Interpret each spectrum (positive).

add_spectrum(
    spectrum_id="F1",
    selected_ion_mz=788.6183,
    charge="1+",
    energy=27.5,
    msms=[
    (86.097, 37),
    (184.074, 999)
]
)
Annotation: Ion C44H87NO8P+, likely [M+H]+ of C44H86NO8P; structure open. Likely class: Glycerophospholipids. Eluted at 794 s.
Fragment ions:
  184.074: C5H15NO4P+

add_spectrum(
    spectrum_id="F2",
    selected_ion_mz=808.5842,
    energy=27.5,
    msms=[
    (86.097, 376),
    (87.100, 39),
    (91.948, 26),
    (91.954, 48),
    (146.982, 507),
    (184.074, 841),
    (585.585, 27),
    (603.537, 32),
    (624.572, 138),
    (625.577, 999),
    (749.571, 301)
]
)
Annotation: A weak lead: PC 36:2, C44H84NO8P, [M+Na]+. This scan alone may not settle the call. The spectrum may be mixed. Eluted at 794 s.
Fragment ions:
  86.097: C5H12N+
  146.982: C2H5NaO4P+
  625.577: C39H77O5+ (C5H7NNaO3P lost)

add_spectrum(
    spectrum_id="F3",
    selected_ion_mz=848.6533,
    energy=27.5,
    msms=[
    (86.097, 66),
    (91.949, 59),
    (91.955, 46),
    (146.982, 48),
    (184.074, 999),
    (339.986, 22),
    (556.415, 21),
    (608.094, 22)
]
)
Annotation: Ion C50H91NO7P+, likely [M+H]+ of C50H90NO7P; structure open. This scan alone may not settle the call. Eluted at 794 s.
Fragment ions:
  86.097: C5H12N+
  184.074: C5H15NO4P+

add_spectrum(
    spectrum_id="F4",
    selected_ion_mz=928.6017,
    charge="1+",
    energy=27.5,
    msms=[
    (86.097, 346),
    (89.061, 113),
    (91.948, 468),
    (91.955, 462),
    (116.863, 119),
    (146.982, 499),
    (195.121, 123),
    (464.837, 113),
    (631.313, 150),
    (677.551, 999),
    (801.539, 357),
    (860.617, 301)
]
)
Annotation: Small ions: 89.061 C4H9O2+, 86.097 C5H12N+. Eluted at 794 s.

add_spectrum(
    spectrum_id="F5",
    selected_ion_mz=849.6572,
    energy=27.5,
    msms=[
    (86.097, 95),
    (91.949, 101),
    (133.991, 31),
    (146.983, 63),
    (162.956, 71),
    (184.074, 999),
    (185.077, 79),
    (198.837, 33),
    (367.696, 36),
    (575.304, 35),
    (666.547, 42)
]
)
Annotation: Probably PC O-42:6, C50H90NO7P, as [M+H]+. The selected precursor is its M+1 isotope peak. Eluted at 794 s.

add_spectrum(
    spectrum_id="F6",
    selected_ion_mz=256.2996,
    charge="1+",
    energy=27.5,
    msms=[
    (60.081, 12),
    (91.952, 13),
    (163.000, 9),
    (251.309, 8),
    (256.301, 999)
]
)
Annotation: Composition C17H38N+; not identified further. Eluted at 795 s.

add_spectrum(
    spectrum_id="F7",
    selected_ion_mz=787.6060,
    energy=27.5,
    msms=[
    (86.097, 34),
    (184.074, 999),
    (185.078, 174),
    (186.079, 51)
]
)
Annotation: Composition C44H85NO8P+; not identified further. Likely class: Glycerophospholipids. The selected precursor is its M+1 isotope peak. The spectrum may be mixed. Eluted at 797 s.

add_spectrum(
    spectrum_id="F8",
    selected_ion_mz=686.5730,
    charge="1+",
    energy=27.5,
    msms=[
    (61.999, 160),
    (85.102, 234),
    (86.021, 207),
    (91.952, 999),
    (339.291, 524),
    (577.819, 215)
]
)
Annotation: Best ion formula, uncertain: C43H76NO5+. This ion alone may not settle the call. Some main peaks are unassigned, so the spectrum may be mixed. Eluted at 797 s.

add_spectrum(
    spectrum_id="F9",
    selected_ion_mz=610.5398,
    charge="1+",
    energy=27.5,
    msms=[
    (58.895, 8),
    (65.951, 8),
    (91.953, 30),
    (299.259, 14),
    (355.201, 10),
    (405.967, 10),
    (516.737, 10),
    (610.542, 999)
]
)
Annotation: Reads as inorganic or metal-containing ion. Eluted at 799 s.

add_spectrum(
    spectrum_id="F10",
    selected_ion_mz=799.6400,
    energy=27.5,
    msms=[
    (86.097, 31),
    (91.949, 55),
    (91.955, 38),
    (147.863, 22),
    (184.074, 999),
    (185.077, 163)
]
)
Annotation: Lipid PC O-38:3 (C46H88NO7P, [M+H]+); chains and positions are not fixed. The selected precursor is its M+1 isotope peak. Eluted at 800 s.

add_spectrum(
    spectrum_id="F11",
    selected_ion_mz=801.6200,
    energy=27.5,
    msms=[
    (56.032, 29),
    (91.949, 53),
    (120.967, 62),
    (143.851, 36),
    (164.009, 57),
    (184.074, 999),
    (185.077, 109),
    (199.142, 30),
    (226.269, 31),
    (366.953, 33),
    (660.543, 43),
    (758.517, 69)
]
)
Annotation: Best ion formula, uncertain: C45H87NO8P+. Eluted at 800 s.

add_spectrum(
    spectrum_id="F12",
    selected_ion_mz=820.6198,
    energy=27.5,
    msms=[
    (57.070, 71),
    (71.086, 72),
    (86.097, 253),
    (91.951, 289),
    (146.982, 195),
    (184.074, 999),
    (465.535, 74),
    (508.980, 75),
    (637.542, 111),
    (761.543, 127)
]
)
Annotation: Ion C48H87NO7P+, likely [M+H]+ of C48H86NO7P; structure open. Likely class: Glycerophospholipids. Eluted at 800 s.
Fragment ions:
  57.070: C4H9+
  71.086: C5H11+
  86.097: C5H12N+
  184.074: C5H15NO4P+

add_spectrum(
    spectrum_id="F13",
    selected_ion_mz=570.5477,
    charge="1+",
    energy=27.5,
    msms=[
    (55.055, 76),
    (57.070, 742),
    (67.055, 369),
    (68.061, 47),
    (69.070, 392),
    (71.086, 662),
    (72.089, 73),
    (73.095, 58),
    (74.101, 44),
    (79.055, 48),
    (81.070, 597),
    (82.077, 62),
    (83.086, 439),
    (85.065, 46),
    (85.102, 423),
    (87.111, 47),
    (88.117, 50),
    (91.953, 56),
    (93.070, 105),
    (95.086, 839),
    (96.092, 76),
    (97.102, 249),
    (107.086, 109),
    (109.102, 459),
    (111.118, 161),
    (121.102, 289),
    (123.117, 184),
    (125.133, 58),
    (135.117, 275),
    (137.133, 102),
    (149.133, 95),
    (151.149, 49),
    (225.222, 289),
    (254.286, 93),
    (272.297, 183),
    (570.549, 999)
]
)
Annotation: Ranked ion formulas (unconfirmed): C35H72NO4+, score 0.71. Under C35H72NO4+: assigned ions: 272.297 C17H38NO+, 254.286 C17H36N+, 225.222 C15H29O+, 151.149 C11H19+, 149.133 C11H17+, 137.133 C10H17+, 135.117 C10H15+, 125.133 C9H17+, 123.117 C9H15+, 121.102 C9H13+, 111.118 C8H15+, 109.102 C8H13+, 107.086 C8H11+, 97.102 C7H13+, 95.086 C7H11+, 93.070 C7H9+, 85.102 C6H13+, 85.065 C5H9O+, 83.086 C6H11+, 81.070 C6H9+, 79.055 C6H7+, 71.086 C5H11+, 69.070 C5H9+, 67.055 C5H7+, 57.070 C4H9+, 55.055 C4H7+. Eluted at 802 s.

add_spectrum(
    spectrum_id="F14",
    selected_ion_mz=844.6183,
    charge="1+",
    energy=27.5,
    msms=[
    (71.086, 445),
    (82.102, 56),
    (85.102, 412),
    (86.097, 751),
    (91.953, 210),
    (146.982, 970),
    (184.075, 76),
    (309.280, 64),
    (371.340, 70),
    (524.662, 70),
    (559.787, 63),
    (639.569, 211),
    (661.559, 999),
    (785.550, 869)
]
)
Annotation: Ion C48H88NNaO7P+, likely [M+Na]+ of C48H88NO7P; structure open. Eluted at 802 s.
Fragment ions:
  71.086: C5H11+
  85.102: C6H13+
  86.097: C5H12N+
  146.982: C2H5NaO4P+
  309.280: C20H37O2+
  785.550: C45H79NaO7P+ (C3H9N lost)

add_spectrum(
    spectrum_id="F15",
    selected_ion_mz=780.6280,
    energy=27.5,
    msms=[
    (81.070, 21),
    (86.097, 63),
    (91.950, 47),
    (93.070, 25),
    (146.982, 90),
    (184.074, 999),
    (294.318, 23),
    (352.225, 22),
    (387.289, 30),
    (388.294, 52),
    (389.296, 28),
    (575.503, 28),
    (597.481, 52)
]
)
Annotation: A weak lead: PC O-38:3, C46H88NO7P, [M+H-H2O]+. This ion alone may not settle the call. Eluted at 803 s.
Fragment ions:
  86.097: C5H12N+
  184.074: C5H15NO4P+

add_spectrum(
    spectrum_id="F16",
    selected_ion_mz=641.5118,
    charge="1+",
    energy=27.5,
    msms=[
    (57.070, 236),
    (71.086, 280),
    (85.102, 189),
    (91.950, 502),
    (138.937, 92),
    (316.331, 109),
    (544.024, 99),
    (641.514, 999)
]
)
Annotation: Small ions: 85.102 C6H13+, 71.086 C5H11+, 57.070 C4H9+. Eluted at 803 s.

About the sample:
Source: Mus musculus
Mass spectrometer: Thermo Q Exactive Orbitrap
Medium: high-fat diet
Material: blood plasma
Treatment: dimethyl fumarate
Run details: sample source: Plasma; chromatography: Reversed phase; Thermo Acclaim C30 (150 x 2.1mm,3um); diet: HFD
Project: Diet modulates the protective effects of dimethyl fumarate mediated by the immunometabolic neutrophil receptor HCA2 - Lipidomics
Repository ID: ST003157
